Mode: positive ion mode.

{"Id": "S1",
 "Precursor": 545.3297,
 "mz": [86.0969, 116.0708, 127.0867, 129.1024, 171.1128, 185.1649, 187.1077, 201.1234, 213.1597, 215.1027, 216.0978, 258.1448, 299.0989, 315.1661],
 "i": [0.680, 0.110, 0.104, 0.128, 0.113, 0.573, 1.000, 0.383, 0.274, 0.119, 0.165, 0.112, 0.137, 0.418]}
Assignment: Ion formula probably C24H45N6O8+. (p = 0.53). Eluted at 531 s.
Fragment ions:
- 299.0989: C11H15N4O6+
- 216.0978: C6H12N6O3+•
- 215.1027: C9H15N2O4+
- 201.1234: C9H17N2O3+
- 185.1649: C10H21N2O+
- 171.1128: C8H15N2O2+
- 129.1024: C6H13N2O+
- 127.0867: C6H11N2O+
- 116.0708: C5H10NO2+
- 86.0969: C5H12N+

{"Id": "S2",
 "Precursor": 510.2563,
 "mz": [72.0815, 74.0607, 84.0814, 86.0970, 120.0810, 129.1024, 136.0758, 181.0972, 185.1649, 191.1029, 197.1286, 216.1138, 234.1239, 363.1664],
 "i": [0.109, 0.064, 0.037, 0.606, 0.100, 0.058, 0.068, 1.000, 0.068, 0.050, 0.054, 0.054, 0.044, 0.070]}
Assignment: Ion formula probably C21H37N5NaO8+. Another ion of the same compound would help confirm this. (p = 0.56). Eluted at 536 s.
Fragment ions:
- 363.1664: C15H24N4NaO5+
- 216.1138: C12H14N3O+
- 197.1286: C10H17N2O2+
- 191.1029: C7H15N2O4+
- 185.1649: C10H21N2O+
- 181.0972: C9H13N2O2+
- 136.0758: C8H10NO+
- 129.1024: C6H13N2O+
- 120.0810: C8H10N+
- 86.0970: C5H12N+
- 74.0607: C3H8NO+
- 72.0815: C4H10N+

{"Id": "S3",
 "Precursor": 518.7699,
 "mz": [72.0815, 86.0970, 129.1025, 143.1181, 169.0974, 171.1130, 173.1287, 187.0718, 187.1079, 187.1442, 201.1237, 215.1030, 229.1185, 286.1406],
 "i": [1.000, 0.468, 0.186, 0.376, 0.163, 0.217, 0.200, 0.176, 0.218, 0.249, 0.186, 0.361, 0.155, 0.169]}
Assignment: By mass alone: 86.0970 C5H12N+, 72.0815 C4H10N+. Eluted at 526 s.

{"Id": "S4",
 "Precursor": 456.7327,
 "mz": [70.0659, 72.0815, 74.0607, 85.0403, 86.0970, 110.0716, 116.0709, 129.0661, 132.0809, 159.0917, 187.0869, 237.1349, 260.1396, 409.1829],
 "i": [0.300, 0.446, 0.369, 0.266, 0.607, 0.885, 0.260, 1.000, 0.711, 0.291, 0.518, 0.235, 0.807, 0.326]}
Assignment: By mass alone: 159.0917 C10H11N2+, 132.0809 C9H10N+, 129.0661 C5H9N2O2+, 116.0709 C5H10NO2+, 110.0716 C5H8N3+, 86.0970 C5H12N+, 85.0403 C3H5N2O+, 74.0607 C3H8NO+, 72.0815 C4H10N+, 70.0659 C4H8N+. Eluted at 532 s.

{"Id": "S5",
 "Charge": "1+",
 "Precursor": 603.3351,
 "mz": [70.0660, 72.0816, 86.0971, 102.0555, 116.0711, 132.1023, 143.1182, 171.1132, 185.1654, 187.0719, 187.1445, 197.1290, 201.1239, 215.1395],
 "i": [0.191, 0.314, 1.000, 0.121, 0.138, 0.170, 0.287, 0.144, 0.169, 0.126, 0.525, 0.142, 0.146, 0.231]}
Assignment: Ion formula probably C26H47N6O10+. Another ion of the same compound would help confirm this. (p = 0.67). Eluted at 547 s.
Fragment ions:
- 215.1395: C10H19N2O3+
- 201.1239: C9H17N2O3+
- 197.1290: C10H17N2O2+
- 187.1445: C9H19N2O2+
- 187.0719: C7H11N2O4+
- 185.1654: C10H21N2O+
- 171.1132: C8H15N2O2+
- 143.1182: C7H15N2O+
- 132.1023: C6H14NO2+
- 116.0711: C5H10NO2+
- 102.0555: C4H8NO2+
- 86.0971: C5H12N+
- 72.0816: C4H10N+
- 70.0660: C4H8N+

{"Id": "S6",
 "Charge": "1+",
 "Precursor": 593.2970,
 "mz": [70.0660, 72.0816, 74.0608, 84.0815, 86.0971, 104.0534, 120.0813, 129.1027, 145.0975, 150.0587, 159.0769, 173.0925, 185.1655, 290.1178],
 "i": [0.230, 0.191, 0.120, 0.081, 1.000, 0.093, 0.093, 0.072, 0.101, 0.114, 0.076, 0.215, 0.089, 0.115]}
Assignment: By mass alone: 173.0925 C7H13N2O3+, 159.0769 C6H11N2O3+, 145.0975 C6H13N2O2+, 120.0813 C8H10N+, 86.0971 C5H12N+, 84.0815 C5H10N+, 74.0608 C3H8NO+, 72.0816 C4H10N+, 70.0660 C4H8N+. Eluted at 534 s.

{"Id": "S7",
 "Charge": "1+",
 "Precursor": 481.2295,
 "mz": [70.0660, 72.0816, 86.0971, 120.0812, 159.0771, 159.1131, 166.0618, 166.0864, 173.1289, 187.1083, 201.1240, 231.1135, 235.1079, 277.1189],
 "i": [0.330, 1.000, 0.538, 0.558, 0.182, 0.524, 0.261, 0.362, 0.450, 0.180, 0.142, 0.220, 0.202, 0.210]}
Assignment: Likely formula C22H32N4O8 ([M+H]+, ion C22H33N4O8+). Likely class: Polypeptides. (p = 0.82). Eluted at 549 s.
Fragment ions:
- 277.1189: C14H17N2O4+
- 235.1079: C12H15N2O3+
- 231.1135: C13H15N2O2+
- 201.1240: C9H17N2O3+
- 187.1083: C8H15N2O3+
- 173.1289: C8H17N2O2+
- 166.0864: C9H12NO2+
- 166.0618: C7H8N3O2+
- 159.1131: C7H15N2O2+
- 159.0771: C6H11N2O3+
- 120.0812: C8H10N+
- 86.0971: C5H12N+
- 72.0816: C4H10N+
- 70.0660: C4H8N+

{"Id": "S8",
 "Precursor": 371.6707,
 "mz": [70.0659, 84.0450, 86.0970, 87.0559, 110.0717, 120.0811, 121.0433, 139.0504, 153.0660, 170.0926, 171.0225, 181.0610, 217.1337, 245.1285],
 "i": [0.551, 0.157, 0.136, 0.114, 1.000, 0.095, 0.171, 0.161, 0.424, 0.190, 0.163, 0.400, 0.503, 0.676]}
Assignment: By mass alone: 170.0926 C7H12N3O2+, 139.0504 C6H7N2O2+, 120.0811 C8H10N+, 110.0717 C5H8N3+, 87.0559 C3H7N2O+, 86.0970 C5H12N+, 84.0450 C4H6NO+, 70.0659 C4H8N+. Eluted at 548 s.

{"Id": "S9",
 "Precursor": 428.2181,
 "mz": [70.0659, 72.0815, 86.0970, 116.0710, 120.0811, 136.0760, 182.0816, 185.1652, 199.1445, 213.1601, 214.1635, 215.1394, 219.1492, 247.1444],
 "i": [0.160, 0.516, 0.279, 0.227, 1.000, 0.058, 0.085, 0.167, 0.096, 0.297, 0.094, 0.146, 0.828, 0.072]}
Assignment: Tentatively Val-Phe-Tyr, CC(C)C(N)C(=O)NC(Cc1ccccc1)C(=O)NC(Cc1ccc(O)cc1)C(=O)O or a related isomer (C23H29N3O5, [M+H]+). Likely class: Polypeptides. (p = 0.61). Eluted at 552 s.
Candidates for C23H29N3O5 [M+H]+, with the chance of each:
- Val-Phe-Tyr, CC(C)C(N)C(=O)NC(Cc1ccccc1)C(=O)NC(Cc1ccc(O)cc1)C(=O)O, p=61%
- Phe-Val-Tyr, CC(C)C(NC(=O)C(N)Cc1ccccc1)C(=O)NC(Cc1ccc(O)cc1)C(=O)O, p=9%
- not listed, p=30%
Fragment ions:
- 247.1444: C14H19N2O2+
- 219.1492: C13H19N2O+
- 215.1394: C10H19N2O3+
- 213.1601: C11H21N2O2+
- 199.1445: C10H19N2O2+
- 185.1652: C10H21N2O+
- 182.0816: C9H12NO3+
- 136.0760: C8H10NO+
- 120.0811: C8H10N+
- 116.0710: C5H10NO2+
- 86.0970: C5H12N+
- 72.0815: C4H10N+
- 70.0659: C4H8N+

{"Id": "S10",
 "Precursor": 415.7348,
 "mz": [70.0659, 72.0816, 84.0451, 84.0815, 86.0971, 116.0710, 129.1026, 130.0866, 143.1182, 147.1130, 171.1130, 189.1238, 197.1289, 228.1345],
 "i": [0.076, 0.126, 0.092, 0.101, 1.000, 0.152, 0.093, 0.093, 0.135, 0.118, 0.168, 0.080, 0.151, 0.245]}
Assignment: By mass alone: 147.1130 C6H15N2O2+, 116.0710 C5H10NO2+, 86.0971 C5H12N+, 84.0815 C5H10N+, 84.0451 C4H6NO+, 72.0816 C4H10N+, 70.0659 C4H8N+. Eluted at 523 s.

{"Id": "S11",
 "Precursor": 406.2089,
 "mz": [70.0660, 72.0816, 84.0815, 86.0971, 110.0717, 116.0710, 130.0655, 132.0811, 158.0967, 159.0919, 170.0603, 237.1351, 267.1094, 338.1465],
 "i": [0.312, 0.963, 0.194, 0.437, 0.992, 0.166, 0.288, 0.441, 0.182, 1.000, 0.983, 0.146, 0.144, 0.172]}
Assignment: Losses from the precursor: C5H8 to 338.1465. By mass alone: 159.0919 C10H11N2+, 158.0967 C11H12N+, 132.0811 C9H10N+, 130.0655 C9H8N+, 116.0710 C5H10NO2+, 110.0717 C5H8N3+, 86.0971 C5H12N+, 84.0815 C5H10N+, 72.0816 C4H10N+, 70.0660 C4H8N+. Formula candidates: C19H28N5O5+ 0.15. Eluted at 524 s.

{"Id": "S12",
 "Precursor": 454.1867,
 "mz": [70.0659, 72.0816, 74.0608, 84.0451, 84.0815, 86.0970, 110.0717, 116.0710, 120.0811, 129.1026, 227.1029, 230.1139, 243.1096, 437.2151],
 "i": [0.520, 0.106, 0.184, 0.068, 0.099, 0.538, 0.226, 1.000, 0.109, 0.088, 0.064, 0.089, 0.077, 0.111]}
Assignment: By mass alone: 120.0811 C8H10N+, 116.0710 C5H10NO2+, 110.0717 C5H8N3+, 86.0970 C5H12N+, 84.0815 C5H10N+, 84.0451 C4H6NO+, 74.0608 C3H8NO+, 72.0816 C4H10N+, 70.0659 C4H8N+. Eluted at 530 s.

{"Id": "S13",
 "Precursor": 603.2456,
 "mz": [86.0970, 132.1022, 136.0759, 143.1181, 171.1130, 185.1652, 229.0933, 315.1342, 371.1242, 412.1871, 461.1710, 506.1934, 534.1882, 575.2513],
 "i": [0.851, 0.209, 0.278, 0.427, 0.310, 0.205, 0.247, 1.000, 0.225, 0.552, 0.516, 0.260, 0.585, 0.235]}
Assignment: Likely formula C32H34N4O8 ([M+H]+, ion C32H35N4O8+). Likely class: Carboxylic acids and derivatives. A better scan would help confirm this. (p = 0.91). Eluted at 549 s.
Fragment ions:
- 575.2513: C31H35N4O7+ (loss of CO)
- 534.1882: C28H28N3O8+ (loss of C4H7N)
- 506.1934: C27H28N3O7+ (loss of C5H7NO)
- 412.1871: C22H26N3O5+
- 371.1242: C19H19N2O6+
- 315.1342: C17H19N2O4+
- 185.1652: C10H21N2O+
- 171.1130: C8H15N2O2+
- 143.1181: C7H15N2O+
- 136.0759: C8H10NO+
- 132.1022: C6H14NO2+
- 86.0970: C5H12N+

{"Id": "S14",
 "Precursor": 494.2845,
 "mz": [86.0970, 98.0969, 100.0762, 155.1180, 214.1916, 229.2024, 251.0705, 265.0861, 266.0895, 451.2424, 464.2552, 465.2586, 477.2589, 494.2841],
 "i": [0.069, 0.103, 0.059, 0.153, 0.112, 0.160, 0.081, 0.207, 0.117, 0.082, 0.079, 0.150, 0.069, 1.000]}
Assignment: Ion formula probably C28H37N4O4+. The selected precursor is its M+1 isotope peak. (p = 0.73). Eluted at 539 s.

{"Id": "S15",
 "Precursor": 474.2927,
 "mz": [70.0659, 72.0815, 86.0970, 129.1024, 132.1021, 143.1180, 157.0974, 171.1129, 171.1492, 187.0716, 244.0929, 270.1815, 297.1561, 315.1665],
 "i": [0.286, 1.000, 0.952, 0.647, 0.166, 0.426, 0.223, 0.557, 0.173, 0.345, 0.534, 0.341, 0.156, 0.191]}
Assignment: Likely formula C21H39N5O7 ([M+H]+, ion C21H40N5O7+). (p = 0.76). Eluted at 521 s.
Fragment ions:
- 315.1665: C13H23N4O5+
- 297.1561: C13H21N4O4+
- 270.1815: C13H24N3O3+
- 244.0929: C9H14N3O5+
- 187.0716: C7H11N2O4+
- 171.1492: C9H19N2O+
- 171.1129: C8H15N2O2+
- 157.0974: C7H13N2O2+
- 143.1180: C7H15N2O+
- 132.1021: C6H14NO2+
- 129.1024: C6H13N2O+
- 86.0970: C5H12N+
- 72.0815: C4H10N+
- 70.0659: C4H8N+

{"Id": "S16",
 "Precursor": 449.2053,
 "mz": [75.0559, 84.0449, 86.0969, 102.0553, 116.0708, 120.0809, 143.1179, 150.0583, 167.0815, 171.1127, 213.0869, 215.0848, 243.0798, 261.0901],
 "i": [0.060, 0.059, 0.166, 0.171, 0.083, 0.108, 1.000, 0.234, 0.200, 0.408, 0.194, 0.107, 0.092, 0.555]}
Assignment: Ion formula probably C18H33N4O7S+. (p = 0.78). Eluted at 535 s.
Fragment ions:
- 215.0848: C9H15N2O2S+
- 213.0869: C9H13N2O4+
- 171.1127: C8H15N2O2+
- 167.0815: C8H11N2O2+
- 150.0583: C5H12NO2S+
- 143.1179: C7H15N2O+
- 120.0809: C8H10N+
- 116.0708: C5H10NO2+
- 102.0553: C4H8NO2+
- 86.0969: C5H12N+
- 84.0449: C4H6NO+
- 75.0559: C2H7N2O+

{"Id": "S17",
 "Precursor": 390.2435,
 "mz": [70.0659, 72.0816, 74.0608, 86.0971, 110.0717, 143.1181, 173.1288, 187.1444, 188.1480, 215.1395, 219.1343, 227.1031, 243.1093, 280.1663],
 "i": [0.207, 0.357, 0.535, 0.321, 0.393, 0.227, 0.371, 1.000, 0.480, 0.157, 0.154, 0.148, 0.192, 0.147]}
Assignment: By mass alone: 110.0717 C5H8N3+, 86.0971 C5H12N+, 74.0608 C3H8NO+, 72.0816 C4H10N+, 70.0659 C4H8N+. Eluted at 528 s.

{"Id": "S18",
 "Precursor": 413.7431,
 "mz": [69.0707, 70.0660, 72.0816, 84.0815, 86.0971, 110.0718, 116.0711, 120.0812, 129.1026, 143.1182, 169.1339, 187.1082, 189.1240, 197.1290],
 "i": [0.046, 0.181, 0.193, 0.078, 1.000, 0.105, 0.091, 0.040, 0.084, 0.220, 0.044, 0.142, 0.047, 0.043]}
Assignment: By mass alone: 116.0711 C5H10NO2+, 110.0718 C5H8N3+, 86.0971 C5H12N+, 84.0815 C5H10N+, 72.0816 C4H10N+, 70.0660 C4H8N+. Eluted at 524 s.

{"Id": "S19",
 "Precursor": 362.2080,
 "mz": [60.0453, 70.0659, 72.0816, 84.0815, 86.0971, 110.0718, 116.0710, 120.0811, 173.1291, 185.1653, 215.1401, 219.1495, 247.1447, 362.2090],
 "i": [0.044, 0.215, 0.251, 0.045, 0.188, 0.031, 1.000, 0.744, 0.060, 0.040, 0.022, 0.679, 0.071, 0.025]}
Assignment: Tentatively Phe-Val-Pro, CC(C)C(NC(=O)C(N)Cc1ccccc1)C(=O)N1CCCC1C(=O)O or a related isomer (C19H27N3O4, [M+H]+). Likely class: Carboxylic acids and derivatives. (p = 0.51). Eluted at 526 s.
Candidates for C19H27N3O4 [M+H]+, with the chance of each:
- Phe-Val-Pro, CC(C)C(NC(=O)C(N)Cc1ccccc1)C(=O)N1CCCC1C(=O)O, p=9%
- Val-Phe-Pro, CC(C)C(N)C(=O)NC(Cc1ccccc1)C(=O)N1CCCC1C(=O)O, p=7%
- not listed, p=84%
Fragment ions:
- 362.2090: C19H28N3O4+ precursor
- 247.1447: C14H19N2O2+
- 219.1495: C13H19N2O+
- 185.1653: C10H21N2O+
- 173.1291: C8H17N2O2+
- 120.0811: C8H10N+
- 116.0710: C5H10NO2+
- 86.0971: C5H12N+
- 84.0815: C5H10N+
- 72.0816: C4H10N+
- 70.0659: C4H8N+
- 60.0453: C2H6NO+

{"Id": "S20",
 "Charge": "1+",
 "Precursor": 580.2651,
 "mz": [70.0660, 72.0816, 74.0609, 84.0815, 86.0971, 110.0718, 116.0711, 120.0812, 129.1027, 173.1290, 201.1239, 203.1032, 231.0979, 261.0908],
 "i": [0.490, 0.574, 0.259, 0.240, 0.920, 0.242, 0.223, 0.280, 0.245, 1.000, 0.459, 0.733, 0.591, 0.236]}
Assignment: By mass alone: 120.0812 C8H10N+, 116.0711 C5H10NO2+, 110.0718 C5H8N3+, 86.0971 C5H12N+, 84.0815 C5H10N+, 74.0609 C3H8NO+, 72.0816 C4H10N+, 70.0660 C4H8N+. Eluted at 530 s.

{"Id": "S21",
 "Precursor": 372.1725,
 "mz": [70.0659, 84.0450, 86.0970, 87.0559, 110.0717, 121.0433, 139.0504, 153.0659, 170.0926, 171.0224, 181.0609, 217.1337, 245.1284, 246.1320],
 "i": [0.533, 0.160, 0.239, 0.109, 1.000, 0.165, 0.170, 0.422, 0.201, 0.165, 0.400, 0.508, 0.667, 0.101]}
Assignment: By mass alone: 170.0926 C7H12N3O2+, 139.0504 C6H7N2O2+, 110.0717 C5H8N3+, 87.0559 C3H7N2O+, 86.0970 C5H12N+, 84.0450 C4H6NO+, 70.0659 C4H8N+. Eluted at 548 s.

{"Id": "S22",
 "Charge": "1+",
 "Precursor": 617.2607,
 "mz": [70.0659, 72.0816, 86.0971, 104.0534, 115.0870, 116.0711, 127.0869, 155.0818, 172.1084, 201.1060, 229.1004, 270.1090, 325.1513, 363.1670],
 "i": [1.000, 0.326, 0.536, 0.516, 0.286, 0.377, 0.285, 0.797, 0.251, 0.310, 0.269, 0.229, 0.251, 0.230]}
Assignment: Ion formula probably C25H41N6O10S+. (p = 0.82). Eluted at 522 s.
Fragment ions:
- 270.1090: C11H16N3O5+
- 201.1060: C9H17N2OS+
- 172.1084: C7H14N3O2+
- 155.0818: C7H11N2O2+
- 127.0869: C6H11N2O+
- 116.0711: C5H10NO2+
- 115.0870: C5H11N2O+
- 104.0534: C4H10NS+
- 86.0971: C5H12N+
- 72.0816: C4H10N+
- 70.0659: C4H8N+

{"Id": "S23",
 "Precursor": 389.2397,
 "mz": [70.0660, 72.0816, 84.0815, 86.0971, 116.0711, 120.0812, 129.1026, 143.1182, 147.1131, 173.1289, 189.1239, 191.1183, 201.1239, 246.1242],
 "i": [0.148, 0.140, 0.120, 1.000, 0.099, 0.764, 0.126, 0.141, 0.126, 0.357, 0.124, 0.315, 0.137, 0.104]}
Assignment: Likely formula C17H32N4O6 ([M+H]+, ion C17H33N4O6+). Likely class: Polypeptides. (p = 0.88). Eluted at 549 s.
Fragment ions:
- 201.1239: C9H17N2O3+
- 191.1183: C11H15N2O+
- 189.1239: C8H17N2O3+
- 173.1289: C8H17N2O2+
- 147.1131: C6H15N2O2+
- 143.1182: C7H15N2O+
- 129.1026: C6H13N2O+
- 120.0812: C8H10N+
- 116.0711: C5H10NO2+
- 86.0971: C5H12N+
- 84.0815: C5H10N+
- 72.0816: C4H10N+
- 70.0660: C4H8N+

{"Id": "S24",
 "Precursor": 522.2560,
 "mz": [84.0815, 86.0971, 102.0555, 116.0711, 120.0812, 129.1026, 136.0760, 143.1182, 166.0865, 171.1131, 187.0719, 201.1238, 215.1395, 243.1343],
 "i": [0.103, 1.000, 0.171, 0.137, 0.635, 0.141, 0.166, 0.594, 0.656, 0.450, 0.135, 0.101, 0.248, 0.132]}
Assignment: Ion formula probably C24H36N5O8+. (p = 0.58). Eluted at 547 s.
Fragment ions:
- 243.1343: C11H19N2O4+
- 215.1395: C10H19N2O3+
- 201.1238: C9H17N2O3+
- 187.0719: C7H11N2O4+
- 171.1131: C8H15N2O2+
- 166.0865: C9H12NO2+
- 143.1182: C7H15N2O+
- 136.0760: C8H10NO+
- 129.1026: C6H13N2O+
- 120.0812: C8H10N+
- 116.0711: C5H10NO2+
- 102.0555: C4H8NO2+
- 86.0971: C5H12N+
- 84.0815: C5H10N+

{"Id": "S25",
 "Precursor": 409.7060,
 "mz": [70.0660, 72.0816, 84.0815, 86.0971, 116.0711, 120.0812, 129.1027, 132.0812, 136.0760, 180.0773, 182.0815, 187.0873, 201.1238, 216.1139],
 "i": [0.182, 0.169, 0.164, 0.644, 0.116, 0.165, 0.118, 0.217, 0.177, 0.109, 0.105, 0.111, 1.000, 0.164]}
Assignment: By mass alone: 132.0812 C9H10N+, 120.0812 C8H10N+, 116.0711 C5H10NO2+, 86.0971 C5H12N+, 84.0815 C5H10N+, 72.0816 C4H10N+, 70.0660 C4H8N+. Eluted at 536 s.

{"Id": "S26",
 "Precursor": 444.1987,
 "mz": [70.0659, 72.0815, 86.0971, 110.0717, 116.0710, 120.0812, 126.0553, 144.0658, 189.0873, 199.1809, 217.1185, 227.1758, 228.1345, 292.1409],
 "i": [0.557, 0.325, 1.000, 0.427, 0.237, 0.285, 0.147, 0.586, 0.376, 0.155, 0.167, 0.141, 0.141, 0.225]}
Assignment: By mass alone: 144.0658 C6H10NO3+, 120.0812 C8H10N+, 116.0710 C5H10NO2+, 110.0717 C5H8N3+, 86.0971 C5H12N+, 72.0815 C4H10N+, 70.0659 C4H8N+. Formula candidates: C19H30N3O9+ 0.35. Eluted at 539 s.

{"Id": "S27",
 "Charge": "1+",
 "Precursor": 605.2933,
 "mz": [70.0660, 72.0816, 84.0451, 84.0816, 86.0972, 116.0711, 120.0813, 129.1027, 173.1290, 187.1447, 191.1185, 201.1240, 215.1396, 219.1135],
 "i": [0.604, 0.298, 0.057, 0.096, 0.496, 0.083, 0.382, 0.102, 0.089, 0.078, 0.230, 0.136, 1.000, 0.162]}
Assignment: By mass alone: 120.0813 C8H10N+, 116.0711 C5H10NO2+, 86.0972 C5H12N+, 84.0816 C5H10N+, 84.0451 C4H6NO+, 72.0816 C4H10N+, 70.0660 C4H8N+. Formula candidates: C27H45N2O13+ 0.24. Eluted at 541 s.

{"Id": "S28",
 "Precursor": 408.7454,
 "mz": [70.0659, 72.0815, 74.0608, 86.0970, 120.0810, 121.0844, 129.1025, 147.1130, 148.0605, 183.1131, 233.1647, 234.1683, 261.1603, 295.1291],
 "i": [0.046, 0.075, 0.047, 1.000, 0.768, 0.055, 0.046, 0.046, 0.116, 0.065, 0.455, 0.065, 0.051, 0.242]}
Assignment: By mass alone: 120.0810 C8H10N+, 86.0970 C5H12N+, 72.0815 C4H10N+. Eluted at 524 s.

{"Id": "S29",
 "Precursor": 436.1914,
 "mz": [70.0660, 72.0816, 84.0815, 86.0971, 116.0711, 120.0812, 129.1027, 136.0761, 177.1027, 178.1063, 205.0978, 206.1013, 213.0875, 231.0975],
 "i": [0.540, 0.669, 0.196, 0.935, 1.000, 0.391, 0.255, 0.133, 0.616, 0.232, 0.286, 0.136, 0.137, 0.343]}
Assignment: By mass alone: 120.0812 C8H10N+, 116.0711 C5H10NO2+, 86.0971 C5H12N+, 84.0815 C5H10N+, 72.0816 C4H10N+, 70.0660 C4H8N+. Formula candidates: C21H30N3O5S+ 0.22. Eluted at 523 s.

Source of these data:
Organism: Mus musculus
Instrument: Q-Exactive
Study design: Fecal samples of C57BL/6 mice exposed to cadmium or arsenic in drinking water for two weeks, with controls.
This injection: material: feces; medium: drinking water; time: 2 weeks exposure; method: nanoLC Q-Exactive positive DDA; strain: C57BL/6
Dataset: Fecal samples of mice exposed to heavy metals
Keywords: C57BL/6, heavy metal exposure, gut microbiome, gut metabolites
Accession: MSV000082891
